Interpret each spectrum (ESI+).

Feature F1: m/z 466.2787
108.0436;22 C6H6NO+
125.0964;37 C8H13O+
135.1201;15
136.0390;99 C7H6NO2+
151.1106;12 C10H15O+
154.0501;100 C7H8NO3+
155.0509;12
159.1147;13
161.1296;28
168.1019;15 C9H14NO2+
171.0997;17
277.2137;20 C18H29O2+
306.1366;12
315.0857;19
Interpretation: Ion C25H40NO7+, likely [M+H]+ of C25H39NO7; structure open. A better scan would help confirm this. Confidence 0.74. Retention time: 5.9 min.

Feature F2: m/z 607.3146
124.0760;7 C7H10NO+
164.0707;4 C9H10NO2+
180.1019;100 C10H14NO2+
181.1053;13
303.1704;50 C17H23N2O3+
304.1739;12
Interpretation: Ion C33H43N4O7+, likely [M+H]+ of C33H42N4O7; structure open. Likely class: Tetrapyrroles and derivatives. Confidence 0.89. Retention time: 5.8 min.

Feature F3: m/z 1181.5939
127.0378;28 C6H7O3+
129.0554;28 C6H9O3+
141.0526;35
155.0691;100 C8H11O3+
159.0675;25
180.1007;27
255.2079;32
256.2185;27
273.2192;66 C19H29O+
309.1270;46 C23H17O+
417.3313;35
444.2079;27
1178.6053;24
1181.6061;35 precursor
Interpretation: Ion formula probably C56H93O26+. Confidence 0.83. Retention time: 5.6 min.
Possible structures (probability): CC1CCC2(OC1)OC1CC3C4CCC5CC(OC6OC(CO)C(OC7OC(CO)C(O)C(OC8OCC(O)C(O)C8O)C7OC7OC(CO)C(O)C(O)C7O)C(O)C6OC6OC(C)C(O)C(O)C6O)CCC5(C)C4CCC3(C)C1C2C as [M+H]+: 0.15; CC(CCC1(O)OC2CC3C4CCC5CC(OC6OC(COC7OC(C)C(O)C(O)C7O)C(OC7OCC(O)C(O)C7O)C(O)C6OC6OC(CO)C(O)C(O)C6O)CCC5(C)C4CCC3(C)C2C1C)COC1OC(CO)C(O)C(O)C1O as [M+H-H2O]+: 0.12; CC1CCC2(OC1)OC1CC3C4CCC5CC(OC6OC(CO)C(OC7OC(CO)C(O)C(OC8OC(CO)C(O)C(O)C8O)C7OC7OCC(O)C(OC8OC(C)C(O)C(O)C8O)C7O)C(O)C6O)CCC5(C)C4CCC3(C)C1C2C as [M+H]+: 0.10; CC1CCC2(OC1)OC1CC3C4CCC5CC(OC6OC(CO)C(OC7OC(CO)C(O)C(OC8OC(CO)C(O)C(O)C8O)C7OC7OCC(OC8OC(C)C(O)C(O)C8O)C(O)C7O)C(O)C6O)CCC5(C)C4CCC3(C)C1C2C as [M+H]+: 0.09; CC1CCC2(OC1)OC1CC3C4CCC5CC(OC6OC(CO)C(O)C(OC7OC(CO)C(O)C(O)C7OC7OCC(O)C(OC8OC(CO)C(O)C(OC9OC(C)C(O)C(O)C9O)C8O)C7O)C6O)CCC5(C)C4CCC3(C)C1C2C as [M+H]+: 0.05; something else: 0.49

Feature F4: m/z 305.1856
120.0796;14 C8H10N+
122.0936;7
128.0676;8
134.0290;7
162.0929;9
180.1017;100 C10H14NO2+
181.1057;21
188.1250;7
199.0974;8
203.0326;8
214.1798;11
215.1774;8 C16H23+ loss of CH2N2O3
240.0656;8
244.1015;8
Interpretation: Ion C17H25N2O3+, likely [M+H]+ of C17H24N2O3; structure open. A better scan would help confirm this. Confidence 0.70. Retention time: 5.2 min.

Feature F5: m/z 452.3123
110.0712;57 C5H8N3+
111.0774;7
133.0656;6 C9H9O+
156.0773;52 C6H10N3O2+
180.1010;12 C10H14NO2+
220.1675;5 C14H22NO+
283.2018;8 C15H27N2O3+
286.1052;10
287.1070;6
329.1532;6
406.3042;28 C23H40N3O3+ loss of CH2O2
407.3063;14
408.3188;7 C23H42N3O3+ loss of CO2
452.3109;100
Interpretation: Ion C24H42N3O5+, likely [M+H]+ of C24H41N3O5; structure open. Confidence 0.78. Retention time: 5.8 min.

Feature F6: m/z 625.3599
180.1012;27 C10H14NO2+
301.1546;18 C17H21N2O3+
303.1641;15 C12H23N4O5+
343.1646;19 C19H23N2O4+
344.1745;53 C22H22N3O+
345.1734;14 C14H25N4O6+
468.2484;100
469.2497;39
470.2612;18 C26H36N3O5+
593.3339;59 C33H45N4O6+ loss of CH4O
594.3348;31
595.3445;12 C33H47N4O6+ loss of CH2O
622.0336;28
623.0310;10
Interpretation: Ion C34H49N4O7+, likely [M+H]+ of C34H48N4O7; structure open. Likely class: Tetrapyrroles and derivatives. Confidence 0.90. Retention time: 5.4 min.

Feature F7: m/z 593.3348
343.1656;48
344.1732;100 C22H22N3O+
345.1786;33
346.1818;6
468.2496;32
469.2558;19 C28H37O6+
470.2631;14 C26H36N3O5+
593.3340;32 precursor
Interpretation: Ion C33H45N4O6+, likely [M+H]+ of C33H44N4O6; structure open. Likely class: Tetrapyrroles and derivatives. Confidence 0.88. Retention time: 5.3 min.
Possible structures for C33H44N4O6 [M+H]+ (probability): CCC1=C(C)C(=O)NC1CC1=NC(=Cc2[nH]c(CC3NC(=O)C(CC)C3C)c(C)c2CCC(=O)O)C(CCC(=O)O)=C1C (in silico): 0.12; CCC=C(C)C(Cc1[nH]c(C=C2N=C(CC3NC(=O)C(C)=C3CC)C(C)=C2CCC(=O)O)c(CCC(=O)O)c1C)NC=O: 0.04; something else: 0.84

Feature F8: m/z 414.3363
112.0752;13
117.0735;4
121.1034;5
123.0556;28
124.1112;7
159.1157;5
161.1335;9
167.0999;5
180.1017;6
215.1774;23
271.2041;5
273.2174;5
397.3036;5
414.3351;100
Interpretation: Ion formula probably C27H44NO2+. Retention time: 5.9 min.

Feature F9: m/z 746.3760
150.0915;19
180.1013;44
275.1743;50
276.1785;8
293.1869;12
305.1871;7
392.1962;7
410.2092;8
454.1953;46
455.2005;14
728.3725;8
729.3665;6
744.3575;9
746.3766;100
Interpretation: Candidate ion formulas, none certain: C39H56NO13+ 0.14. Retention time: 5.9 min.

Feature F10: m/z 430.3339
109.1035;2
110.0603;2 C6H8NO+
128.0709;30 C6H10NO2+
129.0724;3
140.1072;3 C8H14NO+
147.1158;3 C11H15+
156.1026;2 C8H14NO2+
161.1331;7 C12H17+
180.1042;3
185.1360;2
255.2115;5 C19H27+
273.2215;6 C19H29O+
412.3221;2 C27H42NO2+ loss of H2O
430.3328;100 precursor
Interpretation: Ion formula probably C27H44NO3+. A better scan would help confirm this. Confidence 0.89. Retention time: 5.4 min.

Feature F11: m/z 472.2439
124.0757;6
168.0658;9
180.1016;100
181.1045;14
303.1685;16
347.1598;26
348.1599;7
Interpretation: Candidate ion formulas, none certain: C25H34N3O6+ 0.12. Retention time: 5.3 min.

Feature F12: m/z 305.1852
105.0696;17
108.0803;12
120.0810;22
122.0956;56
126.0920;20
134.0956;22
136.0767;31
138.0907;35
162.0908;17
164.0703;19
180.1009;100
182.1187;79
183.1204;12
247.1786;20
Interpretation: Low-mass fragments fit 136.0767 C8H10NO+, 126.0920 C7H12NO+, 120.0810 C8H10N+, 108.0803 C7H10N+, 105.0696 C8H9+. Commonly read as 136.0767 (tyrosine immonium), 120.0810 (phenylalanine immonium), though other structures fit. Retention time: 5.9 min.

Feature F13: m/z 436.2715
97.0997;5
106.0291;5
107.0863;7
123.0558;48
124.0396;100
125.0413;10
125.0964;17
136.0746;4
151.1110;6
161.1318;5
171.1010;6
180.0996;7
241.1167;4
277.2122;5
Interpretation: Low-mass fragments fit 107.0863 C8H11+, 97.0997 C7H13+. Retention time: 5.5 min.

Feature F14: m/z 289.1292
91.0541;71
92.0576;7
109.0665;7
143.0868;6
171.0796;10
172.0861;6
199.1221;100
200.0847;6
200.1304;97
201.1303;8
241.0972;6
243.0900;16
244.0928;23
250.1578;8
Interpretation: Low-mass fragments fit 91.0541 C7H7+. Commonly read as 91.0541 (benzyl or tropylium), though other structures fit. Candidate ion formulas, none certain: C14H17N4O3+ 0.47. Retention time: 5.6 min.

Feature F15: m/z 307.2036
108.0807;5 C7H10N+
122.0973;88 C8H12N+
123.1010;8
126.0918;7 C7H12NO+
136.1122;5 C9H14N+
164.1068;19 C10H14NO+
182.1180;100 C10H16NO2+
183.1203;12
247.1803;17 C15H23N2O+ loss of C2H4O2
Interpretation: Ion formula probably C17H27N2O3+. Confidence 0.51. Retention time: 5.8 min.

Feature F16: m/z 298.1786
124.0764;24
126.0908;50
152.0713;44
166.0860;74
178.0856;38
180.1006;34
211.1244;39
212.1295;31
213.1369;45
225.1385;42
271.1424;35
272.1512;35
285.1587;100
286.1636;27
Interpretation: Low-mass fragments fit 152.0713 C8H10NO2+, 124.0764 C7H10NO+. Retention time: 5.4 min.

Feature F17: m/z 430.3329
109.1021;5 C8H13+
123.0551;5
128.0704;32 C6H10NO2+
129.0707;5 C10H9+
147.1180;7
155.1021;4
159.1159;4 C12H15+
161.1317;15 C12H17+
180.0999;7
255.2075;8
273.2194;18 C19H29O+
274.2305;5
414.3342;12
430.3307;100 precursor
Interpretation: Ion formula probably C27H44NO3+. Confidence 0.59. Retention time: 5.5 min.

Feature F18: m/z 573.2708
130.0652;100 C9H8N+
155.0696;15 C8H11O3+
166.0863;11 C9H12NO2+
180.1031;28
299.1016;12 C16H15N2O4+
301.1213;14 C21H17O2+
317.1125;48 C16H17N2O5+
318.1196;14
384.1896;14 C21H26N3O4+
426.2014;33 C23H28N3O5+
444.2124;82
445.2170;28
555.1155;12
571.2924;11
Interpretation: Ion formula probably C32H37N4O6+. Confidence 0.61. Retention time: 5.6 min.

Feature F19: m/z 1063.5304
127.0393;19 C6H7O3+
145.0485;58 C6H9O4+
163.0594;87 C6H11O5+
253.1945;100 C19H25+
254.1991;26
271.2043;92 C19H27O+
272.2061;22
325.1130;28 C12H21O10+
397.3086;33 C27H41O2+
415.3195;76 C27H43O3+
416.3255;30
433.2581;20 C25H37O6+
577.3720;38
1063.5387;21 precursor
Interpretation: Tentatively CC(CCC1(O)OC2CC3C4CC=C5CC(OC6OC(CO)C(OC7OC(CO)C(O)C(O)C7OC7OC(CO)C(O)C(O)C7O)C(O)C6O)CCC5(C)C4CCC3(C)C2C1C)COC1OC(CO)C(O)C(O)C1O or a related isomer (C51H84O24, [M+H-H2O]+). Likely class: Steroids and steroid derivatives. Confidence 0.51. Retention time: 5.2 min.

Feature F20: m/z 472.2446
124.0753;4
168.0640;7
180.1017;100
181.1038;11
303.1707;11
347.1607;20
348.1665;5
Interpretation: Candidate ion formulas, none certain: C25H34N3O6+ 0.21. Retention time: 5.4 min.

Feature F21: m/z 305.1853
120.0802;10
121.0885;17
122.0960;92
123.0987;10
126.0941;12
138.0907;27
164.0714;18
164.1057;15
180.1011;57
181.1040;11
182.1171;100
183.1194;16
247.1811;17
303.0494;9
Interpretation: Candidate ion formulas, none certain: C17H25N2O3+ 0.53. Top candidate: [M+H]+ of C17H24N2O3. If C17H25N2O3+: peaks explained: 247.1811 C15H23N2O+, 182.1171 C10H16NO2+, 180.1011 C10H14NO2+, 164.1057 C10H14NO+, 164.0714 C9H10NO2+, 138.0907 C8H12NO+, 122.0960 C8H12N+, 120.0802 C8H10N+. Retention time: 5.8 min.

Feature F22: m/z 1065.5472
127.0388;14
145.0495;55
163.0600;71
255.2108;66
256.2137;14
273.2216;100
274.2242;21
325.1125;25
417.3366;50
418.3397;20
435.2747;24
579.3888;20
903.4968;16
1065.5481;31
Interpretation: Ion formula probably C51H83O23+. What was isolated is the M+2 isotope of that ion. Confidence 0.81. Retention time: 5.3 min.

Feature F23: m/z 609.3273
124.0752;7 C7H10NO+
180.1010;100 C10H14NO2+
181.1034;12
303.1691;35 C17H23N2O3+
304.1707;10
317.1482;6 C17H21N2O4+
466.2328;4
Interpretation: Ion C33H45N4O7+, likely [M+H]+ of C33H44N4O7; structure open. Likely class: Tetrapyrroles and derivatives. Confidence 0.84. Retention time: 5.8 min.
Possible structures for C33H44N4O7 [M+H]+ (probability): CCC1=C(C)C(Cc2[nH]c(Cc3[nH]c(CC4NC(=O)C(C)=C4CCO)c(C)c3CCC(=O)O)c(CCC(=O)O)c2C)NC1=O: 0.30; CC=C1C(=O)NC(Cc2[nH]c(Cc3[nH]c(=CC4NC(=O)C(C)C4CC)c(=CO)c3CCC(=O)O)c(CCC(=O)O)c2C)C1C: 0.04; CCC1C(=O)NC(Cc2[nH]c(Cc3[nH]c(C=C4NC(=O)C(C)C4CC)c(C)c3CCC(=O)O)c(CCC(=O)O)c2C)C1=CO: 0.04; something else: 0.62

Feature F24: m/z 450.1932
107.0493;21 C7H7O+
110.0716;4
133.0652;61 C9H9O+
134.0680;6
136.0400;5 C7H6NO2+
156.0762;4
268.0969;60 C16H14NO3+
269.1005;11
286.1078;100 C16H16NO4+
287.1115;20
430.3322;14
431.3343;5
Interpretation: Ion formula probably C26H28NO6+. Confidence 0.76. Retention time: 5.6 min.

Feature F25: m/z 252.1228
99.0802;4 C6H11O+
108.0440;39 C6H6NO+
109.0476;6
110.0596;8 C6H8NO+
136.0390;100 C7H6NO2+
137.0415;17
154.0496;7 C7H8NO3+ loss of C6H10O
206.1159;9 C12H16NO2+ loss of CH2O2
234.1114;57 C13H16NO3+ loss of H2O
235.1150;7
Interpretation: Ion C13H18NO4+, likely [M+H]+ of C13H17NO4; structure open. Likely class: Benzene and substituted derivatives. Confidence 0.97. Retention time: 6.0 min.
Possible structures for C13H17NO4 [M+H]+ (probability): 2-hydroxy-5-(3-methylpentanoylamino)benzoic acid, CCC(C)CC(=O)Nc1ccc(O)c(C(=O)O)c1: 0.18; 5-(hexanoylamino)-2-hydroxybenzoic acid, CCCCCC(=O)Nc1ccc(O)c(C(=O)O)c1: 0.14; something else: 0.68

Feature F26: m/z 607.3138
124.0757;6 C7H10NO+
180.1018;100 C10H14NO2+
181.1049;10
182.0807;4 C9H12NO3+
303.1704;51 C17H23N2O3+
304.1744;12
482.2303;5
Interpretation: Ion C33H43N4O7+, likely [M+H]+ of C33H42N4O7; structure open. Likely class: Tetrapyrroles and derivatives. Confidence 0.89. Retention time: 5.8 min.

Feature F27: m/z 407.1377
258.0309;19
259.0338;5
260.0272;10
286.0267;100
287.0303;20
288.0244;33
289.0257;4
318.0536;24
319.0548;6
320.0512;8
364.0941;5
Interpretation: C20H23ClN2O5, seen as [M+H]+; assigned to Amlodipine metabolite M9, CCOC(=O)c1c(COCCN)nc(C)c(C(=O)OC)c1-c1ccccc1Cl. Much of the strong signal is not assigned to this ion. Retention time: 5.4 min.

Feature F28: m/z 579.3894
121.0650;11 C8H9O+
147.1152;11 C11H15+
159.1156;12 C12H15+
161.1321;45 C12H17+
180.1010;48
215.1756;17
255.2097;50 C19H27+
273.2189;100 C19H29O+
274.2231;28
417.3328;11 C27H45O3+
418.3350;14
452.2194;15
560.4096;13
577.3477;14
Interpretation: Ion formula probably C33H55O8+. Confidence 0.81. Retention time: 5.3 min.

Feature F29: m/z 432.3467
112.0752;17 C6H10NO+
161.1314;6 C12H17+
273.2203;5 C19H29O+
414.3361;100 C27H44NO2+ loss of H2O
415.3386;35
416.3410;8
Interpretation: Tentatively CC1CNC2C(C)C3C(CC4C5CCC6CC(O)CCC6(C)C5CCC43C)OC2(O)C1 or a related isomer (C27H45NO3, [M+H]+). Likely class: Steroids and steroid derivatives. Confidence 0.51. Retention time: 5.9 min.
Possible structures for C27H45NO3 [M+H]+ (probability): CC1CNC2C(C)C3C(CC4C5CCC6CC(O)CCC6(C)C5CCC43C)OC2(O)C1: 0.35; CC1CNC2(CC1O)OC1CC3C4CCC5CC(O)CCC5(C)C4CCC3(C)C1C2C: 0.06; Peimine, CC1CCC2N(C1)CC1C3CC4C(CC(O)C5CC(O)CCC54C)C3CCC1C2(C)O: 0.03; something else: 0.56

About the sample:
Organisms in the study include: Homo sapiens, Rattus norvegicus
Acquired on: maXis
Preparation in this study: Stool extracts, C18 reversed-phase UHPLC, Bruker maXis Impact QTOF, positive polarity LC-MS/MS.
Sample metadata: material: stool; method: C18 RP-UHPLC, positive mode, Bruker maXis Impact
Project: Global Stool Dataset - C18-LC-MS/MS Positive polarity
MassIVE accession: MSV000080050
